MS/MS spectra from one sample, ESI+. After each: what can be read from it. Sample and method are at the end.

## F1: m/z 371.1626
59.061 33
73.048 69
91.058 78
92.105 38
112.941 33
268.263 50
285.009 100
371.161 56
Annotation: Reads as siloxane background ion. A better scan would help confirm this. Estimated probability 0.93. The spectrum may be mixed. Observed at 1.4 min. Collision energy 30.

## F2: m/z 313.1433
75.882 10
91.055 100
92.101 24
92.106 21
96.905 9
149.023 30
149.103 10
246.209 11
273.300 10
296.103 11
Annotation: Tentatively Benzyl butyl phthalate, CCCCOC(=O)c1ccccc1C(=O)OCc1ccccc1 or a related isomer (C19H20O4, [M+H]+). Likely class: Benzene and substituted derivatives. A better scan would help confirm this. Estimated probability 0.61. The spectrum may be mixed. Observed at 1.4 min. Collision energy 30.
Annotated peaks: m/z 91.055 C7H7+; m/z 149.023 C8H5O3+
Possible structures for C19H20O4 [M+H]+ (probability): Benzyl butyl phthalate, CCCCOC(=O)c1ccccc1C(=O)OCc1ccccc1 (61%); other (39%)

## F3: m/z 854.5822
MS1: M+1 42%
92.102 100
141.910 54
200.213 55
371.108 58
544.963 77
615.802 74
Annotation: Best ion formula, uncertain: C43H84NO15+. A better scan would help confirm this. Much of the strong signal is not assigned to this ion. Observed at 1.4 min. Collision energy 30.

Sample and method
Source: Homo sapiens
Instrument: Thermo Q Exactive Orbitrap
This injection: method: lipidomics, positive mode; extract: MeOH:MeCN:H2O (5:3:2); material: cultured CD34+-derived reticulocytes
Dataset: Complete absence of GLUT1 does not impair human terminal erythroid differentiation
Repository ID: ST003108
